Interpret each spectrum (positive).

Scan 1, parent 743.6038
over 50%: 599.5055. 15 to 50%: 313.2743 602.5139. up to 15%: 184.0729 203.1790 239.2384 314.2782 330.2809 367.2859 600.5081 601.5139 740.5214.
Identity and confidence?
Tentative formulas, best first: C42H84N2O6P+ (90% of fragment height). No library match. Retention time: 6.3 min.

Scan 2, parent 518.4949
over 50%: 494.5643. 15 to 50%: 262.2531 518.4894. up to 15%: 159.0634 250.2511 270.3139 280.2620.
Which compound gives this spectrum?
Tentative composition C34H64NO2+. Much of the strong signal is not assigned to this ion. Retention time: 6.3 min.

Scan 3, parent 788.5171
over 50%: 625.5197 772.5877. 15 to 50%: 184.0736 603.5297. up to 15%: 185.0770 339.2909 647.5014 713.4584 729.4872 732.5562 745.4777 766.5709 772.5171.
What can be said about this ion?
Tentative composition C43H76NNaO8P+. This ion alone may not settle the call. Retention time: 6.4 min.

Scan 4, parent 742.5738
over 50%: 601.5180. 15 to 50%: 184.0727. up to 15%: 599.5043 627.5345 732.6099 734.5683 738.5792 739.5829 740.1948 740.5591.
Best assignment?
Tentative composition C42H81NO7P+. Confidence 0.66. Retention time: 6.5 min.
Peaks:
- 601.5180 C39H69O4+
- 184.0727 C5H15NO4P+

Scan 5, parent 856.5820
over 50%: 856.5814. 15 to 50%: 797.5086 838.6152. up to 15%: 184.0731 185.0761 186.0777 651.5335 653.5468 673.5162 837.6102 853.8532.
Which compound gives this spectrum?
Ion formula C48H84NNaO8P+; adduct and structure open. Likely class: Glycerophospholipids. Confidence 0.94. Retention time: 6.7 min.
Peaks:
- 856.5814 C48H84NNaO8P+ (precursor)
- 797.5086 C45H75NaO8P+

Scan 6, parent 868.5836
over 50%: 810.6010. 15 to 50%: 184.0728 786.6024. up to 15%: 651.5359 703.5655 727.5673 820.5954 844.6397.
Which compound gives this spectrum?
Tentative composition C51H83NO8P+. Retention time: 6.8 min.

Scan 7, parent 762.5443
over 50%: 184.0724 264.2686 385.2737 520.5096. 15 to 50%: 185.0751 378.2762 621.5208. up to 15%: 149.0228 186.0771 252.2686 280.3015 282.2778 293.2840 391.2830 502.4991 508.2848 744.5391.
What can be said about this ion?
Tentative composition C44H77NO7P+. Confidence 0.89. Retention time: 6.8 min.
Peaks:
- 520.5096 C34H66NO2+
- 508.2848 C27H43NO6P+
- 502.4991 C34H64NO+
- 391.2830 C24H39O4+
- 282.2778 C18H36NO+
- 264.2686 C18H34N+
- 252.2686 C17H34N+
- 184.0724 C5H15NO4P+

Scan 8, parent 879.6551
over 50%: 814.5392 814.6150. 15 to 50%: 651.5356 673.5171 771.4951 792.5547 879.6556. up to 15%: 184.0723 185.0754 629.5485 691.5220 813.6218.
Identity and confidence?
Tentative composition C50H92N2O8P+. Retention time: 6.8 min.

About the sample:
Organism: Mus musculus
Material: retinal tissue
Genotype: ABCA1/ABCG1 double knockout, RPE specific (Tyrosinase Cre)
Sex: male
Method: QTOF positive mode
Time: 1 year old
Dataset: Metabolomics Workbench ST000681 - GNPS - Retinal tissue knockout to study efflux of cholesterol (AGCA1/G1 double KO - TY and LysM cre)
